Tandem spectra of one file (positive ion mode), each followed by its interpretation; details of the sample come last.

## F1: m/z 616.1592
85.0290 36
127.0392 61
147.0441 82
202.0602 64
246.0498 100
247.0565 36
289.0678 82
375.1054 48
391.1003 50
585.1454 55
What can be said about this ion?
Low-mass fragments fit 85.0290 C4H5O2+. It comes off at 209 s.

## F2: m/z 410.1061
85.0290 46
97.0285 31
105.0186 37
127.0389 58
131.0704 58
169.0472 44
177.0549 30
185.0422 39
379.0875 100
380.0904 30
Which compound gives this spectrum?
Ranked ion formulas (unconfirmed): C16H21NNaO10+ (score 0.26, explains 91%). Low-mass fragments fit 105.0186 C3H5O4+, 85.0290 C4H5O2+. It comes off at 209 s.

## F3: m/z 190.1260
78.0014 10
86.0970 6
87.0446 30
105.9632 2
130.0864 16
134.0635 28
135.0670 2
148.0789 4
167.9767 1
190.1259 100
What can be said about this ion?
Peaks explained: 148.0789 C6H14NOS+, 134.0635 C5H12NOS+, 86.0970 C5H12N+, 78.0014 CH4NOS+. Ion C9H20NOS+, likely [M+H]+ of C9H19NOS; structure open. Estimated probability 0.86. It comes off at 209 s.

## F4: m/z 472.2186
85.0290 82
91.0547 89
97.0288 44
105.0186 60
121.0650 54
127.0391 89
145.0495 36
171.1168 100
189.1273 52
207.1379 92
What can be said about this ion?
Fragments: 207.1379 C13H19O2+, 171.1168 C13H15+, 127.0391 C6H7O3+, 105.0186 C3H5O4+, 91.0547 C7H7+, 85.0290 C4H5O2+. Ion formula probably C22H34NO10+. Estimated probability 0.68. It comes off at 213 s.

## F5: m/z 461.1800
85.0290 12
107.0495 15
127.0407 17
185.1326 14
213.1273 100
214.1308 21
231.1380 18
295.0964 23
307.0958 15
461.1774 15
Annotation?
Peaks explained: 295.0964 C18H15O4+, 231.1380 C15H19O2+, 213.1273 C15H17O+, 185.1326 C14H17+, 107.0495 C7H7O+, 85.0290 C4H5O2+. Ion formula probably C24H29O9+. Estimated probability 0.76. It comes off at 214 s.

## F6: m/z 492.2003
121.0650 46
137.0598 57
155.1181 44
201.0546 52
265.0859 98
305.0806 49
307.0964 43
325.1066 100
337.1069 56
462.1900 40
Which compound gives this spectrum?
Neutral losses: CH2O to 462.1900. It comes off at 217 s.

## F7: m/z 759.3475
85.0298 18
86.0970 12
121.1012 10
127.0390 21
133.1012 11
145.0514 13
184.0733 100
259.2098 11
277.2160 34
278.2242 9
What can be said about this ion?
Low-mass fragments fit 133.1012 C10H13+, 121.1012 C9H13+, 86.0970 C5H12N+. It comes off at 217 s.

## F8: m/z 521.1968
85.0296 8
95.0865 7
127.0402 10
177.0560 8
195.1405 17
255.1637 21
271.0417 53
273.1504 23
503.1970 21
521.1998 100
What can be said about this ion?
Ion formula probably C24H34NaO11+. A better scan would help confirm this. Estimated probability 0.83. It comes off at 220 s.

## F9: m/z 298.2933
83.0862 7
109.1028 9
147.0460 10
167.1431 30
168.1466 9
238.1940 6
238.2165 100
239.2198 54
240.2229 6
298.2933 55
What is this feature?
The ion is C18H37N2O+. What was isolated is the M+1 isotope of that ion. Estimated probability 0.95. It comes off at 230 s.

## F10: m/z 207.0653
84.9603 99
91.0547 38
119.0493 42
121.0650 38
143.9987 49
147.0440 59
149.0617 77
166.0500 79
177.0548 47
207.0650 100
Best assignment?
Fragments: 177.0548 C10H9O3+, 147.0440 C9H7O2+, 121.0650 C8H9O+, 119.0493 C8H7O+, 91.0547 C7H7+. The ion is C11H11O4+. Possibly formed in the source. Much of the strong signal is not assigned to this ion. It comes off at 232 s.

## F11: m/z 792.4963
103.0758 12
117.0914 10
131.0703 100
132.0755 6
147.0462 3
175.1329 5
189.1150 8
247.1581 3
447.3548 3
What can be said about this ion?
Low-mass fragments fit 117.0914 C6H13O2+, 103.0758 C5H11O2+. It comes off at 234 s.

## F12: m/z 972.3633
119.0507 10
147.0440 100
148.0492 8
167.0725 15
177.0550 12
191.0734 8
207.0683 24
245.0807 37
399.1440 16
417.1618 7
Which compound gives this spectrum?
Fragments: 245.0807 C14H13O4+, 147.0440 C9H7O2+. Ion formula probably C51H58NO18+. Estimated probability 0.65. It comes off at 263 s.

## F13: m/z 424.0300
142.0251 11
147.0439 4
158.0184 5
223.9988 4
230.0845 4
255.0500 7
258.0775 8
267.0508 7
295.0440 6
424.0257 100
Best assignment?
No confident match or formula. It comes off at 270 s.

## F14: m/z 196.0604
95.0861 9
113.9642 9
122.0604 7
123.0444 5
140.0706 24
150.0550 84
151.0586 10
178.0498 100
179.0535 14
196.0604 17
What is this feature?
Ion C9H10NO4+, likely [M+H]+ of C9H9NO4; structure open. A better scan would help confirm this. Estimated probability 0.92. It comes off at 272 s.
Structure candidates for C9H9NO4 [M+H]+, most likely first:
2-Hydroxy-7-methoxy-2H-1,4-benzoxazin-3(4H)-one, COc1ccc2c(c1)OC(O)C(=O)N2 37%
something else 63%

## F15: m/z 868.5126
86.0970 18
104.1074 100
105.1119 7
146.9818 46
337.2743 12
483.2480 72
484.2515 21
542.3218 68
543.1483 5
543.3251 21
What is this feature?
Low-mass fragments fit 104.1074 C5H14NO+, 86.0970 C5H12N+. It comes off at 305 s.

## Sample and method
Source: Zea mays
MS platform: Q-Exactive
Health: healthy
Method: Q-Exactive LC-MS/MS
Project: 3D-Maize I
Tags: Maize, Metabolomics, LC-MS/MS
Repository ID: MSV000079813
